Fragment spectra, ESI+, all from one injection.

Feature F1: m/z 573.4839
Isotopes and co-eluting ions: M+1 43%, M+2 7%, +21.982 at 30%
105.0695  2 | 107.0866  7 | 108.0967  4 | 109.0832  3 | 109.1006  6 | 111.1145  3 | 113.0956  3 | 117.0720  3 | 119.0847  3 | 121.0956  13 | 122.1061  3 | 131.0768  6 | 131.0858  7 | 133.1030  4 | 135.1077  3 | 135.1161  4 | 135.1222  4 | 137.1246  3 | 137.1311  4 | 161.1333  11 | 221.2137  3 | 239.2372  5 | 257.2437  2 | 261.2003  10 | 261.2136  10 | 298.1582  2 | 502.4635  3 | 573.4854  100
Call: Ion formula probably C37H65O4+. A better scan would help confirm this. Elutes at 3.6 min. CE 20.

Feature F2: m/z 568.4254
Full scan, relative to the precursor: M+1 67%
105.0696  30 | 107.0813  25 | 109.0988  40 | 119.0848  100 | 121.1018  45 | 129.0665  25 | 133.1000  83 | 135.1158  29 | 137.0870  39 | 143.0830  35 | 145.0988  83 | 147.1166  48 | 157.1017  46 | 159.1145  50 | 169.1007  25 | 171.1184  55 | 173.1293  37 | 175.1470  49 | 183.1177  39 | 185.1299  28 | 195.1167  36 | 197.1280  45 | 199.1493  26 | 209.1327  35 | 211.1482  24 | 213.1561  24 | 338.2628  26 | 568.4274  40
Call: Composition C40H55O2+; not identified further. What was isolated is the M+1 isotope of that ion. Elutes at 3.4 min. CE 20.

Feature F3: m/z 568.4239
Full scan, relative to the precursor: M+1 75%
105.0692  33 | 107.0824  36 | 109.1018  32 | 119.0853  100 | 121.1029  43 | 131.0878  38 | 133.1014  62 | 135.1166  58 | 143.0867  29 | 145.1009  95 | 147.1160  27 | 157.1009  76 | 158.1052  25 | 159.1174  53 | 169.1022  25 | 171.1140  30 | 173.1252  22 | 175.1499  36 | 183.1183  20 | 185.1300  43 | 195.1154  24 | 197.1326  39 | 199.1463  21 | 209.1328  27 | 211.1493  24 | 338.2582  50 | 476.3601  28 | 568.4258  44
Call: Composition C40H55O2+; not identified further. What was isolated is the M+1 isotope of that ion. Elutes at 3.5 min. CE 20.

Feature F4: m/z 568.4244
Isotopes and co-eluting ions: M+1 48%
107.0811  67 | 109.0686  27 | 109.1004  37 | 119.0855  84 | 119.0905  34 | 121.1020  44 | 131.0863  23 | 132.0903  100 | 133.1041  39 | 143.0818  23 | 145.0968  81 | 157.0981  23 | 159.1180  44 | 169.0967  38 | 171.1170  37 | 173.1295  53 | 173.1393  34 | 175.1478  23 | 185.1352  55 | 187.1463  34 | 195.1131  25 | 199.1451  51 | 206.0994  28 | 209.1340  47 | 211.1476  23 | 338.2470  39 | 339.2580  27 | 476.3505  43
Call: Ion formula probably C40H55O2+. What was isolated is the M+1 isotope of that ion. Elutes at 3.5 min. CE 20.

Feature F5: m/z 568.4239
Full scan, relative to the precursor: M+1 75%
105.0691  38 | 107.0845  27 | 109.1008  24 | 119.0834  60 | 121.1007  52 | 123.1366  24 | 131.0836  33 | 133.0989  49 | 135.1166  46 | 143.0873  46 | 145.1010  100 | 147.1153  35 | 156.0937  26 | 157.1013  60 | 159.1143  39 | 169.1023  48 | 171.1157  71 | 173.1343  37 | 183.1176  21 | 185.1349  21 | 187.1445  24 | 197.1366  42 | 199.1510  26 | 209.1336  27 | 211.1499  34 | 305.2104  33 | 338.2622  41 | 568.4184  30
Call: Ion formula probably C40H55O2+. What was isolated is the M+1 isotope of that ion. Elutes at 3.5 min. CE 20.

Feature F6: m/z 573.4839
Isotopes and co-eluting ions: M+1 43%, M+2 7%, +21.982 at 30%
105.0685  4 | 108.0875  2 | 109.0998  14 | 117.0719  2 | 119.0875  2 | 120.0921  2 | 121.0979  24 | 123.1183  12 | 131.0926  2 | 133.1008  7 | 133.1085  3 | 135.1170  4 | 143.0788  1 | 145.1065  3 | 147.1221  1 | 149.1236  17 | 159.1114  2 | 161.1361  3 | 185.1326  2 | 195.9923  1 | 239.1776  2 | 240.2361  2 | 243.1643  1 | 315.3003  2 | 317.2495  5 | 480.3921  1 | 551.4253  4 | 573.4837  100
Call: Ion formula probably C37H65O4+. A better scan would help confirm this. Elutes at 3.5 min. CE 20.

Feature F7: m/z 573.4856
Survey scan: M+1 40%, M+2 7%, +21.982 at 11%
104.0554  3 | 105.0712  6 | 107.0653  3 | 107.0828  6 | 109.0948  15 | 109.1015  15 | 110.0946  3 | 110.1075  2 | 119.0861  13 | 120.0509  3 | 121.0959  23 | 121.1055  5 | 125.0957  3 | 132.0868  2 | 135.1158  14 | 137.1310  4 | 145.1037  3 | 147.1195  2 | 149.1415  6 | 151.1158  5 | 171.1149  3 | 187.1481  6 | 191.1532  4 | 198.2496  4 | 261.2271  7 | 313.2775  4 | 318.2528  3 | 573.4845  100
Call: Low-mass fragments fit 149.1415 C5H17N4O+, 121.0959 C4H13N2O2+, 119.0861 C9H11+. Elutes at 3.6 min. CE 20.

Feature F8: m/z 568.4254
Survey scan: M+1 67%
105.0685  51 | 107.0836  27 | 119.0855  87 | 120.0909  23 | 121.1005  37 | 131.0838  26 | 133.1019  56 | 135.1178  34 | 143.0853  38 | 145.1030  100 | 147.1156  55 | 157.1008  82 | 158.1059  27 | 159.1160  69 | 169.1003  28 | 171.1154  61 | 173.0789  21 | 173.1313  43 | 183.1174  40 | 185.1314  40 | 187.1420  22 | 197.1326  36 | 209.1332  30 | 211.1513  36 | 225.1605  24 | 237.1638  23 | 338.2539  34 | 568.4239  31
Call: Composition C40H55O2+; not identified further. What was isolated is the M+1 isotope of that ion. Elutes at 3.4 min. CE 20.

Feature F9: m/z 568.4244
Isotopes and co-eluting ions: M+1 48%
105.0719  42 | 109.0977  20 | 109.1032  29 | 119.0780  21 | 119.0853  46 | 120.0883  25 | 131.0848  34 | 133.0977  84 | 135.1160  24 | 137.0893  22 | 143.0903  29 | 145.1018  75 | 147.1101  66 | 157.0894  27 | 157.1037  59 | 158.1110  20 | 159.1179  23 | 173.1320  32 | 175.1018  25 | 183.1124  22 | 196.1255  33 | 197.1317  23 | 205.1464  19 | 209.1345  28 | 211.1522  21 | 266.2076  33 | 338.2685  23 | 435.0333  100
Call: Ion formula probably C40H55O2+. What was isolated is the M+1 isotope of that ion. Elutes at 3.5 min. CE 20.

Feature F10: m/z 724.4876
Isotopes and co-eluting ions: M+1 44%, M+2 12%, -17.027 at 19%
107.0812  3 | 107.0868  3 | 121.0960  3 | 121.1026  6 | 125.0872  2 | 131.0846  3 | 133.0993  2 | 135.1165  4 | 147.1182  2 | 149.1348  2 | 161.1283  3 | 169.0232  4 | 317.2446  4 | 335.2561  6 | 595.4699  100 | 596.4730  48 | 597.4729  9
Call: Composition C40H71NO8P+; not identified further. Elutes at 3.5 min. CE 20.

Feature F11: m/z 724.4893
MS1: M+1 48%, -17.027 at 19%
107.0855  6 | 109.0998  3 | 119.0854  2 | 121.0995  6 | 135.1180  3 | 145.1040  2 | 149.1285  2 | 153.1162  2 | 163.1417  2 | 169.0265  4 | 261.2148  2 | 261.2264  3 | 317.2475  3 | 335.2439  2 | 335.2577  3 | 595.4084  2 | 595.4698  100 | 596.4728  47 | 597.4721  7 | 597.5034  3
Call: Composition C40H71NO8P+; not identified further. Elutes at 3.5 min. CE 20.

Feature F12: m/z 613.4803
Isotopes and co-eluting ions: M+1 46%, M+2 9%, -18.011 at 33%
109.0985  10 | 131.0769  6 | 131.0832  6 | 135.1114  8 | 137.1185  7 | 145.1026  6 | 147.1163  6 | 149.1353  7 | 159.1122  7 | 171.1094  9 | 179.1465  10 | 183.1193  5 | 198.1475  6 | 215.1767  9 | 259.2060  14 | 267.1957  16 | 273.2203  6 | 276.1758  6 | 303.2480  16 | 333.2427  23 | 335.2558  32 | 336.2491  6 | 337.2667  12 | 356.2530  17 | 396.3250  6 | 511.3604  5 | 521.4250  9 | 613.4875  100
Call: Composition C39H65O5+; not identified further. A better scan would help confirm this. Elutes at 3.5 min. CE 20.

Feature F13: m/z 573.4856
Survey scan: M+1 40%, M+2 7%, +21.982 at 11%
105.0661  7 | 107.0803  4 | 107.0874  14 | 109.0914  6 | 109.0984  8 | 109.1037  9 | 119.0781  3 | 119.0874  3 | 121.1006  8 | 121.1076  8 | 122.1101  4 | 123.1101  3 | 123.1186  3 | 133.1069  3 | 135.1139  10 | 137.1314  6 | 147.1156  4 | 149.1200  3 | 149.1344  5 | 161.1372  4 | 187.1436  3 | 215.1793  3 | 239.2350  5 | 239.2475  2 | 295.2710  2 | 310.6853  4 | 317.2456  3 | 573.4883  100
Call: Ion formula probably C37H65O4+. A better scan would help confirm this. Elutes at 3.6 min. CE 20.

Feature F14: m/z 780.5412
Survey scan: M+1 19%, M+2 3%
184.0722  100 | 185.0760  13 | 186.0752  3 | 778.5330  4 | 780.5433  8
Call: Likely the lipid PC 36:6 (C44H76NO8P, [M+H]+). What was isolated is the M+2 isotope of that ion. Elutes at 3.6 min. CE 20.

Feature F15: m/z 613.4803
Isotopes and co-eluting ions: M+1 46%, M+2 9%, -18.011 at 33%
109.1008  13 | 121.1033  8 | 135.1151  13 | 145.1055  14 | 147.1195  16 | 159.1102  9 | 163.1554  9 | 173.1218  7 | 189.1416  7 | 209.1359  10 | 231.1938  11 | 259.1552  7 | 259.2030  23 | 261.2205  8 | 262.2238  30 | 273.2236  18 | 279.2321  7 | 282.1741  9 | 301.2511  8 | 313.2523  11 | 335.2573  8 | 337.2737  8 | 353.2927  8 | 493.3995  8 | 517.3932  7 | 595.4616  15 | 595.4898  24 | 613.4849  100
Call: Composition C39H65O5+; not identified further. A better scan would help confirm this. Elutes at 3.6 min. CE 20.

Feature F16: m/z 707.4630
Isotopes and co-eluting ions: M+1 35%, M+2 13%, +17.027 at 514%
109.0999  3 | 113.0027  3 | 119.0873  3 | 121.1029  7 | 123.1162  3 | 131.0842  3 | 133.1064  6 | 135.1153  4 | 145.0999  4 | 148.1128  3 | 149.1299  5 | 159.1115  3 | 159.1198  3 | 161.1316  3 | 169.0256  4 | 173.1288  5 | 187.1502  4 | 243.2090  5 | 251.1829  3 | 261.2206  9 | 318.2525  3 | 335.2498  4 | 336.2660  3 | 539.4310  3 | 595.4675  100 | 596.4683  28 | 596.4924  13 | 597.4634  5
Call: [M+H]+ of C40H67O8P; a weak lead is CCC=CCC=CCC=CCCCCCCCC(=O)OCC(COP(=O)(O)OC)OC(=O)CCCCCCCC=CCC=CCC=CCC or something close to it. Likely class: Glycerophospholipids. Elutes at 3.5 min. CE 20.
Ranked candidates for C40H67O8P [M+H]+: CCC=CCC=CCC=CCCCCCCCC(=O)OCC(COP(=O)(O)OC)OC(=O)CCCCCCCC=CCC=CCC=CCC: 0.61; CCC=CCC=CCC=CCCCCCCCCCC(=O)OC(COC(=O)CCCCCC=CCC=CCC=CCC)COP(=O)(O)OC: 0.06; something else: 0.33
Annotated peaks: m/z 121.1029 C9H13+; m/z 169.0256 C4H10O5P+; m/z 187.1502 C14H19+; m/z 243.2090 C18H27+; m/z 261.2206 C18H29O+

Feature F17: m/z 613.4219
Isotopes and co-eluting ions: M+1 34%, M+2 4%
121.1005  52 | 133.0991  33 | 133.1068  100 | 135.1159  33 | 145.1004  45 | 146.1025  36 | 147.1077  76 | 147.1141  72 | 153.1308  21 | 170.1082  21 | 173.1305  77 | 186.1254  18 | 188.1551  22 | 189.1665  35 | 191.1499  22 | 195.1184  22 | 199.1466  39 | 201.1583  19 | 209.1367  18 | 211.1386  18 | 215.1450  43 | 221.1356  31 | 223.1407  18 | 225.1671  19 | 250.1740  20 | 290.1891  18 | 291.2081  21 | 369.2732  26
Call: Ion formula probably C41H57O4+. A better scan would help confirm this. Much of the strong signal is not assigned to this ion. Elutes at 3.5 min. CE 20.

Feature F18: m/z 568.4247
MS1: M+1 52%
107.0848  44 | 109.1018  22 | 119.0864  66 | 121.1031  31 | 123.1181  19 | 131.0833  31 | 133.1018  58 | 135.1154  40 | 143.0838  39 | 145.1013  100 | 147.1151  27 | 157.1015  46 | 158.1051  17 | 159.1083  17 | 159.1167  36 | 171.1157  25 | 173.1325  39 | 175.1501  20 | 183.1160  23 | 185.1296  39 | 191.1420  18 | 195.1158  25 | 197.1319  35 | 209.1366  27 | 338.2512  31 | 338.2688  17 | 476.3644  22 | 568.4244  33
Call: Ion formula probably C40H55O2+. What was isolated is the M+1 isotope of that ion. Elutes at 3.4 min. CE 20.

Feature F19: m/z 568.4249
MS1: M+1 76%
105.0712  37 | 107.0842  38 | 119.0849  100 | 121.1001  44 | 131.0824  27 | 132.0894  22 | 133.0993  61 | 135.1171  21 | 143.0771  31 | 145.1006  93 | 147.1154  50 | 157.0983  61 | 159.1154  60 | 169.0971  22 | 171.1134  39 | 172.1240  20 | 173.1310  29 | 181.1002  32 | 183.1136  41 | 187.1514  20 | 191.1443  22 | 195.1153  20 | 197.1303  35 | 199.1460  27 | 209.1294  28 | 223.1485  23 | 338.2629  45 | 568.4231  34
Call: Ion formula probably C40H55O2+. What was isolated is the M+1 isotope of that ion. Elutes at 3.5 min. CE 20.

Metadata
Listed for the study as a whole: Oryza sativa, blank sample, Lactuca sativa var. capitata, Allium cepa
Mass spectrometer: Waters Xevo G2 Q-Tof
Sample: organism: Cucurbita pepo var. melopepo; tissue: pericarp
Study: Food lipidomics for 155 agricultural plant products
